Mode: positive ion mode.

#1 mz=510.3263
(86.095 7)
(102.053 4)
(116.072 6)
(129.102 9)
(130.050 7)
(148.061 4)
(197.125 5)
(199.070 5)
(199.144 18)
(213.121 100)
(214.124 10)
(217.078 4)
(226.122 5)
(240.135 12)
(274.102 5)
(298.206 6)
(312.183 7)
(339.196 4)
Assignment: Tentative composition C25H44N5O6+. This scan alone may not settle the call. Estimated probability 0.75. Retention 3.1 min.
Assigned peaks: 86.095 C5H12N+; 129.102 C6H13N2O+; 148.061 C6H6N5+; 199.070 C8H11N2O4+; 213.121 C10H17N2O3+; 226.122 C15H16NO+; 274.102 C10H16N3O6+; 298.206 C10H28N5O5+; 312.183 C10H26N5O6+

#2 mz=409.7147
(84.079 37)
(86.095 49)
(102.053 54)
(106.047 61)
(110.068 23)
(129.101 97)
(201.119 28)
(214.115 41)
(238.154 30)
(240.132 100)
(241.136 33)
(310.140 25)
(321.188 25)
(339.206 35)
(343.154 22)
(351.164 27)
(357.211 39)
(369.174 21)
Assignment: Fragments with one fitting formula: 102.053 C4H8NO2+, 86.095 C5H12N+, 84.079 C5H10N+. Commonly read as 86.095 (leucine or isoleucine immonium), 84.079 (lysine or pipecolate immonium), though other structures fit. Retention 2.8 min.

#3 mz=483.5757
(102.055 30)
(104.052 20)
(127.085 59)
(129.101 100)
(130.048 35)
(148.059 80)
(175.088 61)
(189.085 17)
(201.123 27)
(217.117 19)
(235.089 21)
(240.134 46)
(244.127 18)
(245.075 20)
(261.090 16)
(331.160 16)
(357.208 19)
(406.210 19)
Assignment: Fragments with one fitting formula: 130.048 C5H8NO3+, 102.055 C4H8NO2+. Retention 3.1 min.

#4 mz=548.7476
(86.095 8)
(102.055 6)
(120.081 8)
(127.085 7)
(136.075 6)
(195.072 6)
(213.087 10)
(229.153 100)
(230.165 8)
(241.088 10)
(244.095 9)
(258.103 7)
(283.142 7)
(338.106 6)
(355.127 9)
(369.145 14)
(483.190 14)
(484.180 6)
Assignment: Fragments with one fitting formula: 102.055 C4H8NO2+, 86.095 C5H12N+. Retention 3.1 min.

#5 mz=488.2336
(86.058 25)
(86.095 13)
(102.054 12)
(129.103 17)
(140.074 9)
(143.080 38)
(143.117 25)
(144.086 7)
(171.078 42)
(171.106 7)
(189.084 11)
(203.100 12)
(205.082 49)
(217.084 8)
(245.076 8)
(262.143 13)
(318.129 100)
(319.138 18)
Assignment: Tentatively CC(C)CC(NC(=O)CN)C(=O)N1CC(O)CC1C(=O)NCC(=O)NC(CCC(=O)O)C(=O)O or a related isomer (C20H33N5O9, [M+H]+). Estimated probability 0.51. Retention 2.8 min.
Chance of each structure for C20H33N5O9 [M+H]+: 0.41 CC(C)CC(NC(=O)CN)C(=O)N1CC(O)CC1C(=O)NCC(=O)NC(CCC(=O)O)C(=O)O; 0.04 CCC(C)C(NC(=O)CN)C(=O)N1CC(O)CC1C(=O)NCC(=O)NC(CCC(=O)O)C(=O)O (in silico); 0.55 other
Assigned peaks: 86.095 C5H12N+; 102.054 C4H8NO2+; 143.080 C6H11N2O2+; 143.117 C7H15N2O+; 203.100 C8H15N2O4+; 205.082 C7H13N2O5+; 217.084 C13H13O3+; 245.076 C9H13N2O6+; 262.143 C15H20NO3+; 319.138 C14H23O8+

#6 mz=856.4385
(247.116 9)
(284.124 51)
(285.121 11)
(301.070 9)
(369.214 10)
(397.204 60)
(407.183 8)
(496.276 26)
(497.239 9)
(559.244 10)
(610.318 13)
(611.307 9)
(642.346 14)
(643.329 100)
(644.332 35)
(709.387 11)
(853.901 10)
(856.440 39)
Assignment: Ion C37H62N9O14+, likely [M+H]+ of C37H61N9O14; structure open. This scan alone may not settle the call. Estimated probability 0.75. Retention 3.2 min.
Assigned peaks: 285.121 C16H17N2O3+; 856.440 C37H62N9O14+ precursor

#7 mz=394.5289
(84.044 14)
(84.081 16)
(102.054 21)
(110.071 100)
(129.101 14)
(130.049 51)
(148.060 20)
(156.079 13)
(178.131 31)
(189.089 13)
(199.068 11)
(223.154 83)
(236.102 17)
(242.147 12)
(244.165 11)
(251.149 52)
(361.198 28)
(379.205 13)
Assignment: Fragments with one fitting formula: 130.049 C5H8NO3+, 102.054 C4H8NO2+, 84.081 C5H10N+, 84.044 C4H6NO+. Commonly read as 84.081 (lysine or pipecolate immonium), though other structures fit. Retention 2.8 min.

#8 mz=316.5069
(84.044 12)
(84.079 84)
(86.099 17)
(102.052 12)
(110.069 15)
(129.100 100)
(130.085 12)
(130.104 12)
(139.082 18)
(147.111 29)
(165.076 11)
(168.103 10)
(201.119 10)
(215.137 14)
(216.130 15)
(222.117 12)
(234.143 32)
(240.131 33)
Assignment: Fragments with one fitting formula: 84.079 C5H10N+, 84.044 C4H6NO+. Commonly read as 84.079 (lysine or pipecolate immonium), though other structures fit. Retention 2.7 min.

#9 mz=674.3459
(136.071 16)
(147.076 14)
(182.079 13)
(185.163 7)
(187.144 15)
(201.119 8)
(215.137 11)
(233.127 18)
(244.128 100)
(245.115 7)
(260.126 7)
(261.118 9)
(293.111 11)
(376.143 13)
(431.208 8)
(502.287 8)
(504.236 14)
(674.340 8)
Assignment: Ion C32H48N7O9+, likely [M+H]+ of C32H47N7O9; structure open. This scan alone may not settle the call. Estimated probability 0.77. Retention 3.0 min.
Chance of each structure for C32H47N7O9 [M+H]+: 0.25 CC(N)C(=O)NC(C(=O)N1CCCC1C(=O)NC(Cc1ccc(O)cc1)C(=O)N1CCCC1C(=O)NC(CCC(N)=O)C(=O)O)C(C)C; 0.75 other
Assigned peaks: 136.071 C3H10N3O3+; 147.076 C5H11N2O3+; 182.079 C9H12NO3+; 185.163 C10H21N2O+; 187.144 C9H19N2O2+; 215.137 C10H19N2O3+; 233.127 C13H17N2O2+; 245.115 C15H17O3+; 260.126 C15H18NO3+; 261.118 C9H17N4O5+; 376.143 C13H22N5O8+; 431.208 C18H31N4O8+; 502.287 C27H40N3O6+; 674.340 C32H48N7O9+ precursor

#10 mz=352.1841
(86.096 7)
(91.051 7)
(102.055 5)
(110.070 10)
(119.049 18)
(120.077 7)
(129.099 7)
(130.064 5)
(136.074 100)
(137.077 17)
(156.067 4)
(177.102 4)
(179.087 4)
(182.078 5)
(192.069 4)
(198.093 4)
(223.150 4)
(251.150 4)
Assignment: Tentatively Tyr-Leu-Gly, CC(C)CC(NC(=O)C(N)Cc1ccc(O)cc1)C(=O)NCC(=O)O or a related isomer (C17H25N3O5, [M+H]+). Estimated probability 0.51. Retention 2.8 min.
Chance of each structure for C17H25N3O5 [M+H]+: 0.17 Tyr-Leu-Gly, CC(C)CC(NC(=O)C(N)Cc1ccc(O)cc1)C(=O)NCC(=O)O; 0.05 Tyr-Ile-Gly, CCC(C)C(NC(=O)C(N)Cc1ccc(O)cc1)C(=O)NCC(=O)O; 0.78 other
Assigned peaks: 86.096 C5H12N+; 102.055 C4H8NO2+; 110.070 C5H8N3+; 119.049 C8H7O+; 130.064 C9H8N+; 136.074 C8H10NO+

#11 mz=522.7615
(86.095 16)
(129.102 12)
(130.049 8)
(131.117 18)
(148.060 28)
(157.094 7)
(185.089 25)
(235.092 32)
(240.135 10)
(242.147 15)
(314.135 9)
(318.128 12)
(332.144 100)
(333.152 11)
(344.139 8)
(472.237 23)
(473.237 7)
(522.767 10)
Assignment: Fragments with one fitting formula: 130.049 C5H8NO3+, 129.102 C6H13N2O+, 86.095 C5H12N+. Commonly read as 86.095 (leucine or isoleucine immonium), though other structures fit. Retention 2.9 min.

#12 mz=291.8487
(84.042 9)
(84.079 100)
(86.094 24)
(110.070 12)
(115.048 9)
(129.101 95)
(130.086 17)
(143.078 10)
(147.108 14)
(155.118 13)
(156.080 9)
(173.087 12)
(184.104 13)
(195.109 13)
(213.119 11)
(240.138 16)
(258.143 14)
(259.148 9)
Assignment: Fragments with one fitting formula: 84.079 C5H10N+. Commonly read as 84.079 (lysine or pipecolate immonium), though other structures fit. Retention 2.6 min.

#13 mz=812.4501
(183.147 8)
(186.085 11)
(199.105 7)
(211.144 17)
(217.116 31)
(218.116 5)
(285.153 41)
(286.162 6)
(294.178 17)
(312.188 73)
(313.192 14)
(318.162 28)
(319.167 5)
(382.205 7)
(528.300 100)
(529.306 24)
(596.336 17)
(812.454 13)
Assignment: Ion C36H62N9O12+, likely [M+H]+ of C36H61N9O12; structure open. Estimated probability 0.79. Retention 3.2 min.
Assigned peaks: 183.147 C10H19N2O+; 199.105 C9H15N2O3+; 211.144 C11H19N2O2+; 217.116 C9H17N2O4+; 218.116 C13H16NO2+; 812.454 C36H62N9O12+ precursor

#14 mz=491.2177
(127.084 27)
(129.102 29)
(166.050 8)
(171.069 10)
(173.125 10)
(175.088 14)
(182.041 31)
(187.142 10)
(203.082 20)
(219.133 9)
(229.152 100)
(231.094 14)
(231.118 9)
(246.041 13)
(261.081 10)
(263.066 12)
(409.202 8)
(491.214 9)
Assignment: Tentative composition C20H35N4O8S+. This scan alone may not settle the call. Estimated probability 0.69. Retention 2.9 min.
Assigned peaks: 127.084 C6H11N2O+; 129.102 C6H13N2O+; 166.050 C8H8NO3+; 171.069 C6H11N4S+; 175.088 C7H15N2OS+; 187.142 C9H19N2O2+; 203.082 C8H15N2O2S+; 219.133 C9H19N2O4+; 229.152 C11H21N2O3+; 231.118 C15H19S+; 246.041 C9H12NO5S+; 261.081 C8H13N4O6+; 409.202 C19H29N4O6+ (CH6O2S lost); 491.214 C20H35N4O8S+ precursor

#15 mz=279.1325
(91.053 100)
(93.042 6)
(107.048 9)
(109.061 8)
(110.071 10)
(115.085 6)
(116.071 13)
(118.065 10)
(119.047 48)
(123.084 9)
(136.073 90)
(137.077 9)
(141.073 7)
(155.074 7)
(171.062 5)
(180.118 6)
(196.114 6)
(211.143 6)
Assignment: Tentative composition C14H19N2O4+. This scan alone may not settle the call. Retention 2.6 min.

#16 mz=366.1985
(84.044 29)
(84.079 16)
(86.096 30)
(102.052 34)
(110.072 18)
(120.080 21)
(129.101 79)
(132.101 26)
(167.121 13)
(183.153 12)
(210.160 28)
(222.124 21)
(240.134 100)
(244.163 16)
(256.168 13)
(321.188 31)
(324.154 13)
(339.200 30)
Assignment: Tentative composition C18H28N3O5+. This spectrum alone may not be enough to confirm it. Estimated probability 0.56. Retention 3.0 min.
Assigned peaks: 84.044 C4H6NO+; 86.096 C5H12N+; 120.080 C8H10N+; 129.101 C6H13N2O+; 132.101 C6H14NO2+; 244.163 C11H22N3O3+; 256.168 C17H22NO+; 324.154 C15H22N3O5+ (C3H6 lost)

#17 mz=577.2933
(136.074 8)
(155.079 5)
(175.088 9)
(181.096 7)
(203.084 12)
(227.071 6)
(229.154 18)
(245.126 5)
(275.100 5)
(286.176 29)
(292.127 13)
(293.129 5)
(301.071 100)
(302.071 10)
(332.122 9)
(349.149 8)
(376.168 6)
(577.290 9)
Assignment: Ion C27H41N6O8+, likely [M+H]+ of C27H40N6O8; structure open. Likely class: Polypeptides. Estimated probability 0.87. Retention 3.2 min.
Chance of each structure for C27H40N6O8 [M+H]+: 0.08 CC(C)CC(NC(=O)C1CCCN1C(=O)CNC(=O)C(CCC(N)=O)NC(=O)C(N)Cc1ccc(O)cc1)C(=O)O (in silico); 0.03 CCC(C)C(NC(=O)C1CCCN1C(=O)CNC(=O)C(CCC(N)=O)NC(=O)C(N)Cc1ccc(O)cc1)C(=O)O (in silico); 0.89 other
Assigned peaks: 136.074 C8H10NO+; 181.096 C9H13N2O2+; 203.084 C16H11+; 229.154 C11H21N2O3+; 245.126 C14H17N2O2+; 292.127 C14H18N3O4+; 332.122 C16H18N3O5+; 349.149 C16H21N4O5+; 376.168 C15H26N3O8+; 577.290 C27H41N6O8+ precursor

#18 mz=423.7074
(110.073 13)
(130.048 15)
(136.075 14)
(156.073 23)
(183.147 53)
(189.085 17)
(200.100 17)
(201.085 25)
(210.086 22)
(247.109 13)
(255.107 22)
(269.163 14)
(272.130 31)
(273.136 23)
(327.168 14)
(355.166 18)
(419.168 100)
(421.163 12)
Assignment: Fragments with one fitting formula: 130.048 C5H8NO3+. Retention 2.8 min.

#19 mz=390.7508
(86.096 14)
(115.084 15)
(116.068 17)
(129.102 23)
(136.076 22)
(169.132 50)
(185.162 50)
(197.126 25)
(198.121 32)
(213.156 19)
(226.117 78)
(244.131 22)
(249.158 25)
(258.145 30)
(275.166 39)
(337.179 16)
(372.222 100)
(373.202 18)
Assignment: Fragments with one fitting formula: 136.076 C8H10NO+, 129.102 C6H13N2O+, 86.096 C5H12N+. Commonly read as 136.076 (tyrosine immonium), though other structures fit. Retention 3.0 min.

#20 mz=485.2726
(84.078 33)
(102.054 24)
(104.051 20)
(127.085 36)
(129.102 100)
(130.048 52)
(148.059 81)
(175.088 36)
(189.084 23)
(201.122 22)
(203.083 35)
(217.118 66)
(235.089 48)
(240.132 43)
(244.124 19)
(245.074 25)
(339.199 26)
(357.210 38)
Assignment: Fragments with one fitting formula: 102.054 C4H8NO2+. Retention 3.1 min.

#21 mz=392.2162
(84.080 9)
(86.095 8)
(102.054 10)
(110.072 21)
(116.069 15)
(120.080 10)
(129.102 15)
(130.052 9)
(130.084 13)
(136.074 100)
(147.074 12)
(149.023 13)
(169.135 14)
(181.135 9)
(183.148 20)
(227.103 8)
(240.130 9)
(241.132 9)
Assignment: Ion C20H30N3O5+, likely [M+H]+ of C20H29N3O5; structure open. This scan alone may not settle the call. Estimated probability 0.80. Retention 3.1 min.
Chance of each structure for C20H29N3O5 [M+H]+: 0.06 Tyr-Ile-Pro, CCC(C)C(NC(=O)C(N)Cc1ccc(O)cc1)C(=O)N1CCCC1C(=O)O; 0.03 Leu-Tyr-Pro, CC(C)CC(N)C(=O)NC(Cc1ccc(O)cc1)C(=O)N1CCCC1C(=O)O; 0.03 Tyr-Leu-Pro, CC(C)CC(NC(=O)C(N)Cc1ccc(O)cc1)C(=O)N1CCCC1C(=O)O; 0.03 Ile-Tyr-Pro, CCC(C)C(N)C(=O)NC(Cc1ccc(O)cc1)C(=O)N1CCCC1C(=O)O; 0.85 other
Assigned peaks: 84.080 C5H10N+; 86.095 C5H12N+; 102.054 C4H8NO2+; 116.069 C5H10NO2+; 120.080 C8H10N+; 129.102 C6H13N2O+; 136.074 C8H10NO+; 147.074 C5H11N2O3+; 149.023 C8H5O3+; 183.148 C10H19N2O+; 227.103 C10H15N2O4+; 241.132 C15H17N2O+

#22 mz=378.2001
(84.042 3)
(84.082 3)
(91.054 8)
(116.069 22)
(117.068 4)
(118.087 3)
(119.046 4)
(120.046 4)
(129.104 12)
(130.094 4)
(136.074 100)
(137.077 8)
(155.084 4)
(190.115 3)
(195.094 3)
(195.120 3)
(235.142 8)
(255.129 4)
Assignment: Tentative composition C19H28N3O5+. Estimated probability 0.56. Retention 2.9 min.
Chance of each structure for C19H27N3O5 [M+H]+: 0.15 Tyr-Val-Pro, CC(C)C(NC(=O)C(N)Cc1ccc(O)cc1)C(=O)N1CCCC1C(=O)O; 0.10 Val-Tyr-Pro, CC(C)C(N)C(=O)NC(Cc1ccc(O)cc1)C(=O)N1CCCC1C(=O)O; 0.75 other
Assigned peaks: 91.054 C7H7+; 116.069 C5H10NO2+; 117.068 C9H9+; 136.074 C8H10NO+; 155.084 C12H11+; 235.142 C13H19N2O2+

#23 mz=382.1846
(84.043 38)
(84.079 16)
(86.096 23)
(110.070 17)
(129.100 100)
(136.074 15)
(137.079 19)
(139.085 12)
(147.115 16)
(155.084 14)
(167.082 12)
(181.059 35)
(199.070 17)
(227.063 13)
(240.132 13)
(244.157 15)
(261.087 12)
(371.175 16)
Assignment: Fragments with one fitting formula: 155.084 C12H11+, 86.096 C5H12N+, 84.079 C5H10N+, 84.043 C4H6NO+. Commonly read as 86.096 (leucine or isoleucine immonium), 84.079 (lysine or pipecolate immonium), 84.043 (glutamate or glutamine fragment), though other structures fit. Retention 2.9 min.

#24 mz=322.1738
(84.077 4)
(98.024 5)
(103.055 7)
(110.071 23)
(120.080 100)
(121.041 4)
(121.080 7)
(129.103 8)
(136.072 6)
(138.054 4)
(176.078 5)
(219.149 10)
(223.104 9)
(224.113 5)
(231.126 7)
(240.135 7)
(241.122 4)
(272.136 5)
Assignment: Tentative composition C16H24N3O4+. Estimated probability 0.58. Retention 2.9 min.
Chance of each structure for C16H23N3O4 [M+H]+: 0.15 Phe-Gly-Val, CC(C)C(NC(=O)CNC(=O)C(N)Cc1ccccc1)C(=O)O; 0.05 Phe-Val-Gly, CC(C)C(NC(=O)C(N)Cc1ccccc1)C(=O)NCC(=O)O; 0.80 other
Assigned peaks: 110.071 C5H8N3+; 120.080 C8H10N+; 138.054 C7H8NO2+; 272.136 C15H18N3O2+ (CH6O2 lost)

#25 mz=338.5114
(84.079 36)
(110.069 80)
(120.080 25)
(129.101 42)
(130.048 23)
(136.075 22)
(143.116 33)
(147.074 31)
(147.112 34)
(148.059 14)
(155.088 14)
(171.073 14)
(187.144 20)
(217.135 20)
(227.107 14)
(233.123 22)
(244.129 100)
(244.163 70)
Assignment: Fragments with one fitting formula: 130.048 C5H8NO3+, 120.080 C8H10N+, 84.079 C5H10N+. Commonly read as 120.080 (phenylalanine immonium), 84.079 (lysine or pipecolate immonium), though other structures fit. Retention 3.1 min.

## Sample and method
Organism: Mus musculus
Acquired on: maXis
Preparation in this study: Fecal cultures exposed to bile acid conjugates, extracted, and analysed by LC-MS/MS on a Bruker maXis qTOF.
Run details: method: LC-MS maXis; dose: 25 uM; treatment: Ile-conjugated bile acid; material: fecal culture
Title: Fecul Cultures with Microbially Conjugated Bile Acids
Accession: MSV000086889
